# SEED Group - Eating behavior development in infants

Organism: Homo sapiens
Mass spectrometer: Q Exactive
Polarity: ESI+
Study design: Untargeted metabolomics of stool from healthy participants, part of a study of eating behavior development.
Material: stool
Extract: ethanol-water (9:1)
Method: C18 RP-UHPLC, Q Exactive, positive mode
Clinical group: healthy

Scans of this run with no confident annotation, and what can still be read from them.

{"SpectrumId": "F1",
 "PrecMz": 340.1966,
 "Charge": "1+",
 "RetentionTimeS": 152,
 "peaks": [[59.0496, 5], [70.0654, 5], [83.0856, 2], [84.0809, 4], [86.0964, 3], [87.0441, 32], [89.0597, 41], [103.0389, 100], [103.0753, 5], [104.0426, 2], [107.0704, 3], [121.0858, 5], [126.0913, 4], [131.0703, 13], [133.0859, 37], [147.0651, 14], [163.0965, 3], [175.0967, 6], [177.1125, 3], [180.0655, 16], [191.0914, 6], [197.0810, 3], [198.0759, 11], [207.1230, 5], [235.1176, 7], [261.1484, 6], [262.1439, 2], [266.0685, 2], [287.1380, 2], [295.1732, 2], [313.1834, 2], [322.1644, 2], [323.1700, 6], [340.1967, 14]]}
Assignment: Tentatively 1,4,7,10,13,16,19-heptaoxacyclohenicosan-2-one, O=C1COCCOCCOCCOCCOCCOCCO1 (C14H26O8, [M+NH4]+). Confidence 0.62.
Structure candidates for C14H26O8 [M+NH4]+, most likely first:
1,4,7,10,13,16,19-heptaoxacyclohenicosan-2-one, O=C1COCCOCCOCCOCCOCCOCCO1 0.62
not listed 0.38
Annotated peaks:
340.1967: precursor
323.1700: C14H27O8+ (NH3 lost)
235.1176: C10H19O6+
207.1230: C9H19O5+
191.0914: C8H15O5+
180.0655: C9H10NO3+
175.0967: C8H15O4+
147.0651: C6H11O4+
131.0703: C6H11O3+
121.0858: C5H13O3+
103.0753: C5H11O2+
103.0389: C4H7O3+
89.0597: C4H9O2+
87.0441: C4H7O2+
59.0496: C3H7O+

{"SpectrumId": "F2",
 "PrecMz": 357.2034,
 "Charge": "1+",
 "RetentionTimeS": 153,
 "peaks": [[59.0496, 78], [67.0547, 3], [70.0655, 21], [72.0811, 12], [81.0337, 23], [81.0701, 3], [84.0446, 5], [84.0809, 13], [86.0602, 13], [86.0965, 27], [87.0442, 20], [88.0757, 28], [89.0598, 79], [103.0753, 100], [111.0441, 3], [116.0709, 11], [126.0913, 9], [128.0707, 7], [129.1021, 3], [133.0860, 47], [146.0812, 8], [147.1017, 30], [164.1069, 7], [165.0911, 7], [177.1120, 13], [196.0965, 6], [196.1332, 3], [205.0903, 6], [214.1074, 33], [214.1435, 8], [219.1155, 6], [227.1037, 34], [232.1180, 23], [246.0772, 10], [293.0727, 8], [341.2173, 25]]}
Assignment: Small ions: 147.1017 C7H15O3+, 146.0812 C6H12NO3+, 128.0707 C6H10NO2+, 126.0913 C7H12NO+, 116.0709 C5H10NO2+, 103.0753 C5H11O2+, 89.0598 C4H9O2+, 88.0757 C4H10NO+, 87.0442 C4H7O2+, 86.0965 C5H12N+, 86.0602 C4H8NO+, 84.0809 C5H10N+, 84.0446 C4H6NO+, 81.0337 C5H5O+, 72.0811 C4H10N+, 70.0655 C4H8N+, 59.0496 C3H7O+. Commonly read as 89.0598 (polyethylene glycol unit), 86.0965 (leucine or isoleucine immonium), 70.0655 (proline immonium), though other structures fit.

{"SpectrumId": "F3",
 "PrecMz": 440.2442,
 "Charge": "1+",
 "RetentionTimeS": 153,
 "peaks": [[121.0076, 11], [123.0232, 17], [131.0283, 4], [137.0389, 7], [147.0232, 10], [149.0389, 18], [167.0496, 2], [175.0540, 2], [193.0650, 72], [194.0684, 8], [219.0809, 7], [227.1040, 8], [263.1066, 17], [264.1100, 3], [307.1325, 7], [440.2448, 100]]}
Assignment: Ion formula probably C17H39NNaO10+. Another ion of the same compound would help confirm this.

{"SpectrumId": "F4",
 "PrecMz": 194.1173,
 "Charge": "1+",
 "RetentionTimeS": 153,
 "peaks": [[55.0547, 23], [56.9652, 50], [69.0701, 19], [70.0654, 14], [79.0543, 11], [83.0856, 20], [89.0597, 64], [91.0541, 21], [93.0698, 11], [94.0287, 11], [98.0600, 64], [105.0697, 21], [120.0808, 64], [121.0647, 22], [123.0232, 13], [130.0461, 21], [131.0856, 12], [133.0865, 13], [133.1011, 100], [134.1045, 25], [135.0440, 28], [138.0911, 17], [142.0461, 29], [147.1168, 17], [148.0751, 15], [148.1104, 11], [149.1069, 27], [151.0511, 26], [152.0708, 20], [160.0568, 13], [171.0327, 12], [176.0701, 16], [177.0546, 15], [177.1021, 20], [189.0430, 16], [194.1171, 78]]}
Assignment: Likely formula C11H15NO2 ([M+H]+, ion C11H16NO2+). Confidence 0.79.
Structure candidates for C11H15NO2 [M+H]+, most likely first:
N-[2-(4-hydroxyphenyl)ethyl]propanamide, CCC(=O)NCCc1ccc(O)cc1 0.21
not listed 0.79
Annotated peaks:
194.1171: precursor
152.0708: C8H10NO2+ (C3H6 lost)
148.0751: C9H10NO+ (C2H6O lost)
138.0911: C8H12NO+ (C3H4O lost)
135.0440: C8H7O2+ (C3H9N lost)
131.0856: C10H11+ (CH5NO2 lost)
121.0647: C8H9O+ (C3H7NO lost)
120.0808: C8H10N+ (C3H6O2 lost)
105.0697: C8H9+ (C3H7NO2 lost)
98.0600: C5H8NO+ (C6H8O lost)
94.0287: C5H4NO+
93.0698: C7H9+
91.0541: C7H7+
83.0856: C6H11+
79.0543: C6H7+
70.0654: C4H8N+
69.0701: C5H9+
55.0547: C4H7+

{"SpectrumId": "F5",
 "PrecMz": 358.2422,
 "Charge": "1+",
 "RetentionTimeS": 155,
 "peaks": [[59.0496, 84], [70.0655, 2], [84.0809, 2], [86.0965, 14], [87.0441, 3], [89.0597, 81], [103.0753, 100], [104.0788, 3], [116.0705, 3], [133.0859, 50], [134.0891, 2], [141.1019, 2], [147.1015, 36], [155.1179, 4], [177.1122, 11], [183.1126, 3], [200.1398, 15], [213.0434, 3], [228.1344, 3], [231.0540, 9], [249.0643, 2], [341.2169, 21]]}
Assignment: [M+NH4]+ of C15H32O8, probably COCCOCCOCCOCCOCCOCCOCCO. Class: Organooxygen compounds. Confidence 0.78.
Structure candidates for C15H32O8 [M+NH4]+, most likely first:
COCCOCCOCCOCCOCCOCCOCCO 0.78
not listed 0.22
Annotated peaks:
341.2169: C15H33O8+ (NH3 lost)
177.1122: C8H17O4+
147.1015: C7H15O3+
103.0753: C5H11O2+
89.0597: C4H9O2+
59.0496: C3H7O+

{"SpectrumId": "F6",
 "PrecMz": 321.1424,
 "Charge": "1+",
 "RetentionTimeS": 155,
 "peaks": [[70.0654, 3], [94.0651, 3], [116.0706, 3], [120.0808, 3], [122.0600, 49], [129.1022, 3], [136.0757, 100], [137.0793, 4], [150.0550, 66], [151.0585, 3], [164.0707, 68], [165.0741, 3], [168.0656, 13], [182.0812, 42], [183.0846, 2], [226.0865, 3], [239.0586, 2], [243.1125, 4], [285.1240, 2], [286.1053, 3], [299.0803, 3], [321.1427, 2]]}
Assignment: Ion formula probably C16H21N2O5+. The call may need more than this one scan. Confidence 0.51.
Annotated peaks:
321.1427: precursor
243.1125: C14H15N2O2+ (C2H6O3 lost)
182.0812: C9H12NO3+
168.0656: C8H10NO3+
164.0707: C9H10NO2+
150.0550: C8H8NO2+
136.0757: C8H10NO+
122.0600: C7H8NO+

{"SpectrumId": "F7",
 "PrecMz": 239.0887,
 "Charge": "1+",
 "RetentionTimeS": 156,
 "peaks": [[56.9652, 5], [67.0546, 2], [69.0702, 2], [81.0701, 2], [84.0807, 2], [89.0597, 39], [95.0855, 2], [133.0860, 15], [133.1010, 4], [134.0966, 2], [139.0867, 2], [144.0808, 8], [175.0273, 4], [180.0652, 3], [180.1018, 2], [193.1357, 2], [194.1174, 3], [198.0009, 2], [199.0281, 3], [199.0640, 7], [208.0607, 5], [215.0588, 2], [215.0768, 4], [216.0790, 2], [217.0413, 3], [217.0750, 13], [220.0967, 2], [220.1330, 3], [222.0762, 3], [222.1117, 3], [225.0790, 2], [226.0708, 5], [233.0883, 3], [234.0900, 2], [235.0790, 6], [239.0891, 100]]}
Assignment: Ion formula probably C10H16NaO5+. The call may need more than this one scan.

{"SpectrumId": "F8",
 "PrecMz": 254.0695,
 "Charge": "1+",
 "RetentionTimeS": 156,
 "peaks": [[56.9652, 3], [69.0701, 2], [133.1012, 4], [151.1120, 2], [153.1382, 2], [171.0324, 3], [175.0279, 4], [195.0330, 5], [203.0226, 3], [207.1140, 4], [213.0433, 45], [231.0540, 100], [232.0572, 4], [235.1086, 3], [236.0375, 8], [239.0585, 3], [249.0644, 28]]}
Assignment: Likely metal adduct ion. Confidence 0.73.

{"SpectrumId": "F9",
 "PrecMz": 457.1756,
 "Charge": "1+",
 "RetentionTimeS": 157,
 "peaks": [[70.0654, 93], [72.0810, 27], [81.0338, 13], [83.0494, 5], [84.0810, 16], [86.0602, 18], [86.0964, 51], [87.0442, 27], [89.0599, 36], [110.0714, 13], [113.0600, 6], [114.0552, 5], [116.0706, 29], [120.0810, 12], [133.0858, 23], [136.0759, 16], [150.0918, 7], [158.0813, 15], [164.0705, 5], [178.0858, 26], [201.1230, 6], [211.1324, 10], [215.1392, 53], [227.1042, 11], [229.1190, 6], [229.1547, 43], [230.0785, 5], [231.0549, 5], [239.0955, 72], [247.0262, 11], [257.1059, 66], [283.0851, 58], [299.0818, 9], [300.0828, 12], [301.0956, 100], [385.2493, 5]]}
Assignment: Ion formula probably C19H29N4O7S+. Another ion of the same compound would help confirm this. Confidence 0.56.
Annotated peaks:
301.0956: C11H17N4O4S+
300.0828: C11H14N3O7+
229.1547: C11H21N2O3+
229.1190: C10H17N2O4+
227.1042: C13H13N3O+•
215.1392: C10H19N2O3+
211.1324: C12H19O3+
201.1230: C9H17N2O3+
178.0858: C10H12NO2+
164.0705: C9H10NO2+
158.0813: C7H12NO3+
150.0918: C9H12NO+
136.0759: C8H10NO+
120.0810: C8H10N+
116.0706: C5H10NO2+
114.0552: C5H8NO2+
113.0600: C6H9O2+
110.0714: C5H8N3+
89.0599: C4H9O2+
87.0442: C4H7O2+
86.0964: C5H12N+
86.0602: C4H8NO+
84.0810: C5H10N+
83.0494: C5H7O+
81.0338: C5H5O+
72.0810: C4H10N+
70.0654: C4H8N+

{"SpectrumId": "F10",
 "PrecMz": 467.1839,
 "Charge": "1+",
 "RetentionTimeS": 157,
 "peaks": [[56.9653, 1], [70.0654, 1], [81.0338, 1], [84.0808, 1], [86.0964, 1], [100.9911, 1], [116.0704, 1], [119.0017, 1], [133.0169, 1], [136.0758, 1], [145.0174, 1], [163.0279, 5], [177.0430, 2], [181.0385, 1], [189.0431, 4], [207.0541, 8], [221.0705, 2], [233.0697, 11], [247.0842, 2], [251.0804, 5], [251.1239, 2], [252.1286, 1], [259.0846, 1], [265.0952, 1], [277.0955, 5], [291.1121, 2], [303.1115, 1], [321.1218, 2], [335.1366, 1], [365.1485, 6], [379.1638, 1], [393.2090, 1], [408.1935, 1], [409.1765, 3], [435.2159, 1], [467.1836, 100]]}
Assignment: Small ions: 136.0758 C8H10NO+, 116.0704 C5H10NO2+, 86.0964 C5H12N+, 84.0808 C5H10N+, 81.0338 C5H5O+, 70.0654 C4H8N+.

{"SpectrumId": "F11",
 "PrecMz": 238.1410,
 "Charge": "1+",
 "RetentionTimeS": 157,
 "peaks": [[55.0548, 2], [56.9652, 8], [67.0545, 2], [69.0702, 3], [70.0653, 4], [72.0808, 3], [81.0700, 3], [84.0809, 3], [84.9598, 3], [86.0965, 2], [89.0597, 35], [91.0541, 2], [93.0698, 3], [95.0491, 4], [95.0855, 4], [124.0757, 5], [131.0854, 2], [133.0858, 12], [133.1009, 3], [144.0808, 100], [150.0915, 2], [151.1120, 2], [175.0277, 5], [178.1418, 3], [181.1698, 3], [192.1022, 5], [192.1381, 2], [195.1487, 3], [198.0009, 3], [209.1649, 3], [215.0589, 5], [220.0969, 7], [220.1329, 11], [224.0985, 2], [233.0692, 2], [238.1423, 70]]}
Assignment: Ion formula probably C11H21NNaO3+. A better scan would help confirm this.

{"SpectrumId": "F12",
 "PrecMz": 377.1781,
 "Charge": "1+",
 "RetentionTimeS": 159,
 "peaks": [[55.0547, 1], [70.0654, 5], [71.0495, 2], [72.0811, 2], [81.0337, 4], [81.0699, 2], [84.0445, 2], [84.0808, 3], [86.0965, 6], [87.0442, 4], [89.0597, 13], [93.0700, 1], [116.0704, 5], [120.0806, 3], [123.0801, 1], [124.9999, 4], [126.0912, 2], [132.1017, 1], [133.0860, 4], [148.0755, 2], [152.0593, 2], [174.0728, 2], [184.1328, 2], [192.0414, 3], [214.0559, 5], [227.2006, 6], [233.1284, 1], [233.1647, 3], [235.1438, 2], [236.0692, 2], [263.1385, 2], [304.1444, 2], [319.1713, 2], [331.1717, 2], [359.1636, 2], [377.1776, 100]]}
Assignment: Losses from the precursor: CH2O2 to 331.1717. Small ions: 120.0806 C8H10N+, 116.0704 C5H10NO2+, 93.0700 C7H9+, 89.0597 C4H9O2+, 87.0442 C4H7O2+, 86.0965 C5H12N+, 84.0808 C5H10N+, 84.0445 C4H6NO+, 81.0699 C6H9+, 81.0337 C5H5O+, 72.0811 C4H10N+, 71.0495 C4H7O+, 70.0654 C4H8N+, 55.0547 C4H7+. Commonly read as 120.0806 (phenylalanine immonium), 89.0597 (polyethylene glycol unit), 86.0965 (leucine or isoleucine immonium), though other structures fit.

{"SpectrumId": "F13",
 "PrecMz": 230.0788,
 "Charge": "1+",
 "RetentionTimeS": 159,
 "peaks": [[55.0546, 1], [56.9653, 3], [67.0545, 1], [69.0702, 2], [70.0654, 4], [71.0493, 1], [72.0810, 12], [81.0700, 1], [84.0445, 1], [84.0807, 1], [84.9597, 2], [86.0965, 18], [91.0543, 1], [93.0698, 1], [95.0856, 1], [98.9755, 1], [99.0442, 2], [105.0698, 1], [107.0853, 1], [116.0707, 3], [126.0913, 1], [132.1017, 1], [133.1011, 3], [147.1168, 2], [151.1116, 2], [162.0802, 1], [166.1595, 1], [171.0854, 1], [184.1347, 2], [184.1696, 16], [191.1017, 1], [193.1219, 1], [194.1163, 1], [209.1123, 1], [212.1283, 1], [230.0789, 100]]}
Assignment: Ion formula probably C11H13NNaO3+. A better scan would help confirm this.

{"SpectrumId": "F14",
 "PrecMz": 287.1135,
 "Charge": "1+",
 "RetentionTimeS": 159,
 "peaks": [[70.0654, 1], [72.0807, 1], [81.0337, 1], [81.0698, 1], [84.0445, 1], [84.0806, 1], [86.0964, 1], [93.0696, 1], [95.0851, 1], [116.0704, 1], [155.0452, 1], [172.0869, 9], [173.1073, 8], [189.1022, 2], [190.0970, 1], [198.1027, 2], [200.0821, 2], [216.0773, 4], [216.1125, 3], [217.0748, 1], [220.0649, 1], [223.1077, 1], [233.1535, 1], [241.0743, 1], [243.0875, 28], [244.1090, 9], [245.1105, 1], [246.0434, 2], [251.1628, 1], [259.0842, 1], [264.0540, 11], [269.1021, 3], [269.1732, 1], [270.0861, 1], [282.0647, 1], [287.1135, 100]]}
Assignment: Tentatively 10-(2-hydroxyethyl)-7,8-dimethylbenzo[g]pteridine-2,4-dione, Cc1cc2nc3c(=O)[nH]c(=O)nc-3n(CCO)c2cc1C (C14H14N4O3, [M+H]+). Class: Pteridines and derivatives. Confidence 0.63.
Structure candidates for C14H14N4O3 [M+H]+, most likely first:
10-(2-hydroxyethyl)-7,8-dimethylbenzo[g]pteridine-2,4-dione, Cc1cc2nc3c(=O)[nH]c(=O)nc-3n(CCO)c2cc1C 0.63
not listed 0.37
Annotated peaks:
287.1135: precursor
270.0861: C14H12N3O3+ (NH3 lost)
269.1021: C14H13N4O2+ (H2O lost)
244.1090: C13H14N3O2+ (HNCO lost)
243.0875: C12H11N4O2+ (C2H4O lost)
216.1125: C12H14N3O+ (C2HNO2 lost)
216.0773: C11H10N3O2+ (C3H5NO lost)
200.0821: C11H10N3O+ (C3H5NO2 lost)
198.1027: C12H12N3+ (C2H3NO3 lost)
189.1022: C11H13N2O+ (C3H2N2O2 lost)
173.1073: C11H13N2+
172.0869: C10H10N3+
84.0445: C4H6NO+
70.0654: C4H8N+

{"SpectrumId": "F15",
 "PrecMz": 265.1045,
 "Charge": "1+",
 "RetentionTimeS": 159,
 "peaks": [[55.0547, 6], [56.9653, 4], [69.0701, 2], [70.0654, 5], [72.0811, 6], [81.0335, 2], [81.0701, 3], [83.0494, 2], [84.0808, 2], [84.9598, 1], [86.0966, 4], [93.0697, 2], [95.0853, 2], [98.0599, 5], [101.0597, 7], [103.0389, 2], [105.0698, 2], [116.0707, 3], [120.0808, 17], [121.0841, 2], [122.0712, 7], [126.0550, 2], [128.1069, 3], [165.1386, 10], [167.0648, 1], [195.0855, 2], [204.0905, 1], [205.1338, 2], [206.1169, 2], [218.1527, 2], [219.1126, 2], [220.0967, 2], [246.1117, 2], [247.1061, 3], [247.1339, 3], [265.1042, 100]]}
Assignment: Small ions: 126.0550 C6H8NO2+, 120.0808 C8H10N+, 116.0707 C5H10NO2+, 105.0698 C8H9+, 103.0389 C4H7O3+, 95.0853 C7H11+, 93.0697 C7H9+, 86.0966 C5H12N+, 84.0808 C5H10N+, 83.0494 C5H7O+, 81.0701 C6H9+, 81.0335 C5H5O+, 72.0811 C4H10N+, 70.0654 C4H8N+, 69.0701 C5H9+, 55.0547 C4H7+. Commonly read as 120.0808 (phenylalanine immonium), 86.0966 (leucine or isoleucine immonium), 70.0654 (proline immonium), though other structures fit.

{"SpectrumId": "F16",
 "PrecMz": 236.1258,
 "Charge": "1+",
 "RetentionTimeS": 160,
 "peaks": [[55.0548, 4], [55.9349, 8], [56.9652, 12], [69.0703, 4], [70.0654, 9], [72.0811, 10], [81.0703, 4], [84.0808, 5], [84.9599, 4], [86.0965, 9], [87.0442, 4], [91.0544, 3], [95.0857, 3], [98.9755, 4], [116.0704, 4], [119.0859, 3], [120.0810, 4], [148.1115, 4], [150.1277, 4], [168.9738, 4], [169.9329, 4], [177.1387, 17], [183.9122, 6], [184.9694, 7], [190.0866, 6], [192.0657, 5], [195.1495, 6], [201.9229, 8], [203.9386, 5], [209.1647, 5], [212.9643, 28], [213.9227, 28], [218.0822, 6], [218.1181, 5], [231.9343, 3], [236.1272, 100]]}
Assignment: Ion formula probably C11H19NNaO3+. Another ion of the same compound would help confirm this.
